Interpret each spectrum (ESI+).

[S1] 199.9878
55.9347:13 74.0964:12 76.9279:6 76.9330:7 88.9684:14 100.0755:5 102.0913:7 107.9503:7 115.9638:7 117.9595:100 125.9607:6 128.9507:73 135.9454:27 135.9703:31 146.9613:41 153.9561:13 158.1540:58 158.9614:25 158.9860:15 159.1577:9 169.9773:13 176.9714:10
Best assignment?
Reads as inorganic or metal-containing ion. Estimated probability 0.80. Elutes at 6.3 min.

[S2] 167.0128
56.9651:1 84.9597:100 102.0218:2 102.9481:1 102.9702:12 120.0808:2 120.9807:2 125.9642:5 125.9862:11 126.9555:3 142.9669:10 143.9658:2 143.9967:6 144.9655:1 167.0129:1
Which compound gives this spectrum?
Reads as inorganic or metal-containing ion. Estimated probability 0.80. Elutes at 6.3 min.

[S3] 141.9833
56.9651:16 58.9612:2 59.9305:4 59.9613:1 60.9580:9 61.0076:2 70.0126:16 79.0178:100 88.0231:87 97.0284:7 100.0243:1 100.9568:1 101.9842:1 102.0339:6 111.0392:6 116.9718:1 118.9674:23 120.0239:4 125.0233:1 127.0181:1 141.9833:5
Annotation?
Reads as inorganic or metal-containing ion. This scan alone may not settle the call. Estimated probability 0.78. Elutes at 6.3 min.

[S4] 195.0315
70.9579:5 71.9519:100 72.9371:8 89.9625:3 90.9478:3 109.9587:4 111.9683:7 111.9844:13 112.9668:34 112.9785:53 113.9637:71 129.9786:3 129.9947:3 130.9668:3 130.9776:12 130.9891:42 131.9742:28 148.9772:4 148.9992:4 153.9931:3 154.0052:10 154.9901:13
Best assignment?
Reads as inorganic or metal-containing ion. Estimated probability 0.80. Elutes at 6.3 min.

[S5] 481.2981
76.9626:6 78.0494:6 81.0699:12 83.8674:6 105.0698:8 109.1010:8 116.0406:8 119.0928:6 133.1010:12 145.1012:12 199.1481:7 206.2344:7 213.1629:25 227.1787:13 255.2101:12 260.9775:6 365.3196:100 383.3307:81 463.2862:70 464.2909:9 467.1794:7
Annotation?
Tentative composition C27H45O5S+. Class: Steroids and steroid derivatives. Estimated probability 0.73. Elutes at 6.3 min.
Peak assignments: 463.2862 C27H43O4S+ loss of H2O; 383.3307 C27H43O+ loss of H2O4S; 255.2101 C19H27+; 227.1787 C17H23+; 213.1629 C16H21+; 199.1481 C15H19+; 145.1012 C11H13+; 133.1010 C10H13+; 109.1010 C8H13+; 105.0698 C8H9+; 81.0699 C6H9+

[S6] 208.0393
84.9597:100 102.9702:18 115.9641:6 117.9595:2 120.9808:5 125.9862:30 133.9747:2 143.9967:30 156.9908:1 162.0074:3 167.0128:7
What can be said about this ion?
Likely calcium adduct ion: CaC7H10N3O2+. Estimated probability 0.80. Elutes at 6.3 min.

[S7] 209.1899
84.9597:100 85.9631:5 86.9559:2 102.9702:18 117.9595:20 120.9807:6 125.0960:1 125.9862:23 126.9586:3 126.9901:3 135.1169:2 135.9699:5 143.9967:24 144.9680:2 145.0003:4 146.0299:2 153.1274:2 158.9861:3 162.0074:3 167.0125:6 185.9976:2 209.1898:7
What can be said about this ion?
The ion is C14H25O+. This scan alone may not settle the call. Some main peaks are unassigned, so the spectrum may be mixed. Elutes at 6.3 min.

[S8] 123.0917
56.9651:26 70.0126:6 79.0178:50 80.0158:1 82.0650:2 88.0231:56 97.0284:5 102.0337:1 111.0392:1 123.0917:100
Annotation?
Tentative composition C7H11N2+. This spectrum alone may not be enough to confirm it. Elutes at 6.3 min.

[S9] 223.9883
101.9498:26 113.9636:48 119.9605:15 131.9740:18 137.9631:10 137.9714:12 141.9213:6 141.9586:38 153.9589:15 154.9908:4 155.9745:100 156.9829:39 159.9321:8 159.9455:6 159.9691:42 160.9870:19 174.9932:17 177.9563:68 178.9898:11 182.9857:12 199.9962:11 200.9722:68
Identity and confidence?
Reads as inorganic or metal-containing ion. Estimated probability 0.80. Elutes at 6.3 min.

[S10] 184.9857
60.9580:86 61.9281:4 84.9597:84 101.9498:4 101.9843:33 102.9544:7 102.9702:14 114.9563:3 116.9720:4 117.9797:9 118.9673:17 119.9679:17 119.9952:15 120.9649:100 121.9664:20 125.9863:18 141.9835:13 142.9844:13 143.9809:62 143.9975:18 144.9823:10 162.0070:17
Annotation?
Reads as inorganic or metal-containing ion. Estimated probability 0.80. Elutes at 6.3 min.

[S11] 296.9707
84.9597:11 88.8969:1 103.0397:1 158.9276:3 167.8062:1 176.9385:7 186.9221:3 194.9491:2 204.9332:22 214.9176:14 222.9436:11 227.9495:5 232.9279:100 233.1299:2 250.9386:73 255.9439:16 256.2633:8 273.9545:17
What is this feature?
Reads as inorganic or metal-containing ion. Estimated probability 0.80. Elutes at 6.3 min.

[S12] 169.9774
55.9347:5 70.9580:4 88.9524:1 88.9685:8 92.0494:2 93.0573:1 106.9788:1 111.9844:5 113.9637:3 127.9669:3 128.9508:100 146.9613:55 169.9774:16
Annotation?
Reads as inorganic or metal-containing ion. Estimated probability 0.80. Elutes at 6.4 min.

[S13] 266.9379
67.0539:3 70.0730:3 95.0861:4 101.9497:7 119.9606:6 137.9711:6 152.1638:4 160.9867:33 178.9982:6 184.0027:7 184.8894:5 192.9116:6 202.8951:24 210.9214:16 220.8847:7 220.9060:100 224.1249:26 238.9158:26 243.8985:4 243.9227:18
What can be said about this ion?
Reads as inorganic or metal-containing ion. Estimated probability 0.80. Elutes at 6.4 min.

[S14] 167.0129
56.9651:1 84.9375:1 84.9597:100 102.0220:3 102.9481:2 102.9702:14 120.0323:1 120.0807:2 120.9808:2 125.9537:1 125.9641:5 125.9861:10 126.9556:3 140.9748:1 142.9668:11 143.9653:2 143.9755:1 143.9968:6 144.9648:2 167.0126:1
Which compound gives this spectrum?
Reads as inorganic or metal-containing ion. Estimated probability 0.80. Elutes at 6.4 min.

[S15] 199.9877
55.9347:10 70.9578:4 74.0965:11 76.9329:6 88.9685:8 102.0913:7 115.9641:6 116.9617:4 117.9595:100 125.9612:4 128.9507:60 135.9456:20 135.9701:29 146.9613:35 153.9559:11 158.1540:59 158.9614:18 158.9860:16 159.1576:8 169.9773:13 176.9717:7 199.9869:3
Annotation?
Reads as inorganic or metal-containing ion. Estimated probability 0.80. Elutes at 6.4 min.

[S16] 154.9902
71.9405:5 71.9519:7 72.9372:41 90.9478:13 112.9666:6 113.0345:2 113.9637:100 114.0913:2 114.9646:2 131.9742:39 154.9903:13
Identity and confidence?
Reads as inorganic or metal-containing ion. Estimated probability 0.80. Elutes at 6.4 min.

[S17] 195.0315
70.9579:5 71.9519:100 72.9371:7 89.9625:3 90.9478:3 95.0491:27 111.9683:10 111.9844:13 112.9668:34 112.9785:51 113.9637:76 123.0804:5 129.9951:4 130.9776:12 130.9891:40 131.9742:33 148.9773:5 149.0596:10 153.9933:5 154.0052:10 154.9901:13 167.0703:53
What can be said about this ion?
Reads as inorganic or metal-containing ion. Estimated probability 0.80. Elutes at 6.4 min.

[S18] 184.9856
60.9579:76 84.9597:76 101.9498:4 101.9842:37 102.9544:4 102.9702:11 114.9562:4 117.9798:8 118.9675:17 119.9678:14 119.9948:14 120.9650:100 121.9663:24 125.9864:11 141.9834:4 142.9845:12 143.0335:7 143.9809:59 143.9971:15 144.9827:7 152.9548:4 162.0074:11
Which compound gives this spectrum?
Reads as inorganic or metal-containing ion. Estimated probability 0.80. Elutes at 6.4 min.

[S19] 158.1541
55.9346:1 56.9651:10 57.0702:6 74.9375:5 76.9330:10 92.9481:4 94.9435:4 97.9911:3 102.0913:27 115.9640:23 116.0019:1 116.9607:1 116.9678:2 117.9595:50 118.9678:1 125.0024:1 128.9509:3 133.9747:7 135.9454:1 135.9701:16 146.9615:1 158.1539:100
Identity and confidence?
Tentative composition C9H20NO+. This spectrum alone may not be enough to confirm it. Elutes at 6.5 min.

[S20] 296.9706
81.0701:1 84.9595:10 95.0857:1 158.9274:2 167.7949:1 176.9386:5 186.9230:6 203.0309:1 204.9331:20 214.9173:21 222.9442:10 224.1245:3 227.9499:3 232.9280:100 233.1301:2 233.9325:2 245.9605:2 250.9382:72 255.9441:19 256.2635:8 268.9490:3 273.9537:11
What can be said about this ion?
Reads as inorganic or metal-containing ion. Estimated probability 0.80. Elutes at 6.5 min.

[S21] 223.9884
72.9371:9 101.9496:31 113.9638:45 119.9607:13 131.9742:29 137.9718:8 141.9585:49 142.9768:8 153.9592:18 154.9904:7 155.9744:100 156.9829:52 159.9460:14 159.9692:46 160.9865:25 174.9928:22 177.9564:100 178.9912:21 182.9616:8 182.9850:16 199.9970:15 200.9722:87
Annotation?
Reads as inorganic or metal-containing ion. Estimated probability 0.80. Elutes at 6.5 min.

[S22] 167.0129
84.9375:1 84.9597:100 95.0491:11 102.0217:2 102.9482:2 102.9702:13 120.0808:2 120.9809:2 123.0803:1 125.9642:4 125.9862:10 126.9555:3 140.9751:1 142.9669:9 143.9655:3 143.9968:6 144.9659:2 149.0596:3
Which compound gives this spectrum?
Reads as inorganic or metal-containing ion. Estimated probability 0.80. Elutes at 6.5 min.

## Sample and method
Organism listed for the study: Mammalia
Instrument: Q Exactive
Sample: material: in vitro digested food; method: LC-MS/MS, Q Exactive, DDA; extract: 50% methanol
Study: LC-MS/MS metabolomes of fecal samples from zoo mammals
